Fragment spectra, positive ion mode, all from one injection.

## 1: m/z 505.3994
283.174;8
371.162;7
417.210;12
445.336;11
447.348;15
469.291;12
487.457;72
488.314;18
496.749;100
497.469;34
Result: Best ion formula, uncertain: C30H53N2O4+. This scan alone may not settle the call. Much of the strong signal is not assigned to this ion. RT 932 s.

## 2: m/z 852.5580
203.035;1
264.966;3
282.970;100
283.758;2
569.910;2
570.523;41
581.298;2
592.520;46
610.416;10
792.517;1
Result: Best ion formula, uncertain: C43H83NO13P+. This ion alone may not settle the call. RT 935 s.
Peak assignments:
570.523 = C38H68NO2+
282.970 = C3H8O13P+

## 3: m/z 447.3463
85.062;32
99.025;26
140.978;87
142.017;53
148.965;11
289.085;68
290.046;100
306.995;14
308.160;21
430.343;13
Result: Best ion formula, uncertain: C28H47O4+. Much of the strong signal is not assigned to this ion. RT 937 s.

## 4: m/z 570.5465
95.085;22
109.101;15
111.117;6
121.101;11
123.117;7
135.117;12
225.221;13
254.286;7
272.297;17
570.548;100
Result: By mass alone: 135.117 C10H15+, 123.117 C9H15+, 121.101 C9H13+, 111.117 C8H15+, 109.101 C8H13+, 95.085 C7H11+. Formula: undetermined. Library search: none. RT 939 s.

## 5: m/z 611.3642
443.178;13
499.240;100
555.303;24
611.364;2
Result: Best ion formula, uncertain: C40H52O3P+. RT 941 s.
Candidates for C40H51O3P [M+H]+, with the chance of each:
CC(C)(C)c1ccc(OP(Oc2ccc(-c3ccccc3)cc2)Oc2ccc(C(C)(C)C)cc2C(C)(C)C)c(C(C)(C)C)c1 (in silico) 0.10
not listed 0.90
Peak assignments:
611.364 = precursor
555.303 = C36H44O3P+ (loss of C4H8)
499.240 = C32H36O3P+
443.178 = C28H28O3P+

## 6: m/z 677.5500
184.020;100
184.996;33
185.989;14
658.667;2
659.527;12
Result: Reads as inorganic or metal-containing ion. This scan alone may not settle the call. RT 955 s.

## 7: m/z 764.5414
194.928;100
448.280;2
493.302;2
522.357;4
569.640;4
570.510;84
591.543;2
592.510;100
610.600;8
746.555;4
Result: Best ion formula, uncertain: C40H79NO10P+. This scan alone may not settle the call. RT 955 s.

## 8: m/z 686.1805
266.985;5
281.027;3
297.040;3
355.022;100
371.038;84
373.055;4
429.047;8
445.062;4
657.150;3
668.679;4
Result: Reads as siloxane background ion. This scan alone may not settle the call. RT 958 s.

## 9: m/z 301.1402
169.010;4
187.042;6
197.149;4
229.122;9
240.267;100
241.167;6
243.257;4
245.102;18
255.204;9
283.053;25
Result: The ion is C16H22NaO4+. This ion alone may not settle the call. Much of the strong signal is not assigned to this ion. RT 967 s.

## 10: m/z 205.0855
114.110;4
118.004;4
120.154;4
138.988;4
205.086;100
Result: Best ion formula, uncertain: C12H13O3+. This scan alone may not settle the call. RT 968 s.

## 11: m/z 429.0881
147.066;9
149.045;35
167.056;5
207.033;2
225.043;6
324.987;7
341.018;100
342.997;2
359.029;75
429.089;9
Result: Reads as siloxane background ion. RT 970 s.

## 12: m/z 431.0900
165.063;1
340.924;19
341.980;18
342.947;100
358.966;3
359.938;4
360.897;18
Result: Reads as inorganic or metal-containing ion. RT 972 s.

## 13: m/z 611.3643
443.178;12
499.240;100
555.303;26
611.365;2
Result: Best ion formula, uncertain: C40H52O3P+. RT 978 s.
Candidates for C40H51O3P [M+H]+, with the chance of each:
CC(C)(C)c1ccc(OP(Oc2ccc(-c3ccccc3)cc2)Oc2ccc(C(C)(C)C)cc2C(C)(C)C)c(C(C)(C)C)c1 (in silico) 0.10
not listed 0.90
Peak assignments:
611.365 = precursor
555.303 = C36H44O3P+ (loss of C4H8)
499.240 = C32H36O3P+
443.178 = C28H28O3P+

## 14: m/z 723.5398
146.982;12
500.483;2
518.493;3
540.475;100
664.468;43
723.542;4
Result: A weak lead: SM 34:2;O2, C39H77N2O6P, [M+Na]+. RT 983 s.
Peak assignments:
723.542 = precursor
664.468 = C36H68NNaO6P+ (loss of C3H9N)
146.982 = C2H5NaO4P+

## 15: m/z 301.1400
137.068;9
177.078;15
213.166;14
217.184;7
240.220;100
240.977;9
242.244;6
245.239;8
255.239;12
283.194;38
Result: The ion is C16H22NaO4+. This ion alone may not settle the call. RT 1007 s.

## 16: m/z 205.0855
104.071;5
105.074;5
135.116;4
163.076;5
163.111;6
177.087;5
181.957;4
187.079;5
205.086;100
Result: Best ion formula, uncertain: C12H13O3+. RT 1014 s.

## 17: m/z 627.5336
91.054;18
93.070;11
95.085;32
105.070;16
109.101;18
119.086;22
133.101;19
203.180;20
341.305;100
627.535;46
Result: Best ion formula, uncertain: C41H71O4+. RT 1015 s.
Peak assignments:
627.535 = precursor
341.305 = C21H41O3+
203.180 = C15H23+
133.101 = C10H13+
119.086 = C9H11+
109.101 = C8H13+
105.070 = C8H9+
95.085 = C7H11+
93.070 = C7H9+
91.054 = C7H7+

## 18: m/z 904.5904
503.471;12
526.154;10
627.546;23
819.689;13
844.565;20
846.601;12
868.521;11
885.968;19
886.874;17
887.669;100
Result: Best ion formula, uncertain: C47H87NO13P+. Much of the strong signal is not assigned to this ion. RT 1017 s.

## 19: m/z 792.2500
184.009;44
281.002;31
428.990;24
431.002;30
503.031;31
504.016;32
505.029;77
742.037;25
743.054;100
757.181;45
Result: Reads as siloxane background ion. This scan alone may not settle the call. RT 1021 s.

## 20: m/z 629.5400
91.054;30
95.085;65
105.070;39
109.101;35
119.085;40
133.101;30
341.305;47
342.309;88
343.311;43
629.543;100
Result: Best ion formula, uncertain: C41H71O4+. The selected precursor is its M+2 isotope peak. RT 1022 s.

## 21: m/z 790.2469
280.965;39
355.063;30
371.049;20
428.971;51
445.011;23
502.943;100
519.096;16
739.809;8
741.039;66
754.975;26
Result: Reads as siloxane background ion. This scan alone may not settle the call. RT 1028 s.

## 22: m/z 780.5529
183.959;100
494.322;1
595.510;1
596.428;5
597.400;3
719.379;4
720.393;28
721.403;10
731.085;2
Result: Best ion formula, uncertain: C44H79NO8P+. This scan alone may not settle the call. Much of the strong signal is not assigned to this ion. RT 1029 s.

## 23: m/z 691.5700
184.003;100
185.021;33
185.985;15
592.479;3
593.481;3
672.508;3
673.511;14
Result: Best ion formula, uncertain: C38H80N2O6P+. This scan alone may not settle the call. RT 1031 s.

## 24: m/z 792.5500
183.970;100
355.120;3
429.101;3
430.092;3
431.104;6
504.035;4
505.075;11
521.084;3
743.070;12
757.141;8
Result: Best ion formula, uncertain: C45H79NO8P+. This scan alone may not settle the call. Much of the strong signal is not assigned to this ion. RT 1032 s.

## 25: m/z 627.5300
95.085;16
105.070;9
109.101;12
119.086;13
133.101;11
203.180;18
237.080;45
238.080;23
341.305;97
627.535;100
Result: By mass alone: 133.101 C10H13+, 119.086 C9H11+, 109.101 C8H13+, 105.070 C8H9+, 95.085 C7H11+. Formula: undetermined. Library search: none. RT 1036 s.

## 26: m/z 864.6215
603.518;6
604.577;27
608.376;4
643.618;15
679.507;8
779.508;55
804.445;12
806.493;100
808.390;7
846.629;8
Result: Best ion formula, uncertain: C46H90NO11S+. This scan alone may not settle the call. Much of the strong signal is not assigned to this ion. RT 1037 s.

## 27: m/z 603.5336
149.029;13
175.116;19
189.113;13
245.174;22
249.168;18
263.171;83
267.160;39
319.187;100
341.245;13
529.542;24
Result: Best ion formula, uncertain: C39H71O4+. Much of the strong signal is not assigned to this ion. RT 1041 s.

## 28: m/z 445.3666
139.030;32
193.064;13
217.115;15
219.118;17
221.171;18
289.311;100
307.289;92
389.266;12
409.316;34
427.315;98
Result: Best ion formula, uncertain: C29H49O3+. This scan alone may not settle the call. Much of the strong signal is not assigned to this ion. RT 1044 s.

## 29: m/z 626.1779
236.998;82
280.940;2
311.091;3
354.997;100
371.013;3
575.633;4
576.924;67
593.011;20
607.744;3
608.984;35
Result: Reads as siloxane background ion. This scan alone may not settle the call. RT 1048 s.

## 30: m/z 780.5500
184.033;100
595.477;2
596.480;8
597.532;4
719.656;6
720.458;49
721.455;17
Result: Best ion formula, uncertain: C44H79NO8P+. This scan alone may not settle the call. RT 1050 s.

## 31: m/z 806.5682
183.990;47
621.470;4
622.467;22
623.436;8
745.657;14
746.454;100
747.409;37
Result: Best ion formula, uncertain: C46H81NO8P+. Much of the strong signal is not assigned to this ion. RT 1051 s.

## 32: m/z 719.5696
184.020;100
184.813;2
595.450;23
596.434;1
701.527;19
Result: Best ion formula, uncertain: C39H80N2O7P+. This scan alone may not settle the call. RT 1056 s.

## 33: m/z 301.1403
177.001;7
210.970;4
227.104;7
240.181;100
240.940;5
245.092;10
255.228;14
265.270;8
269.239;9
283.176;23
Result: The ion is C16H22NaO4+. This ion alone may not settle the call. Much of the strong signal is not assigned to this ion. RT 1059 s.

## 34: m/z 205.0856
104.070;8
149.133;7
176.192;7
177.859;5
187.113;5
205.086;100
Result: Best ion formula, uncertain: C12H13O3+. RT 1059 s.

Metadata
Species: Homo sapiens
MS platform: LTQ Velos ETD
Study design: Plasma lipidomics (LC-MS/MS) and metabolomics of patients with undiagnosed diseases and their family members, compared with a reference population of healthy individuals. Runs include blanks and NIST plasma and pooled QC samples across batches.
Method: LC-MS/MS lipidomics, positive mode
Material: blood plasma
Clinical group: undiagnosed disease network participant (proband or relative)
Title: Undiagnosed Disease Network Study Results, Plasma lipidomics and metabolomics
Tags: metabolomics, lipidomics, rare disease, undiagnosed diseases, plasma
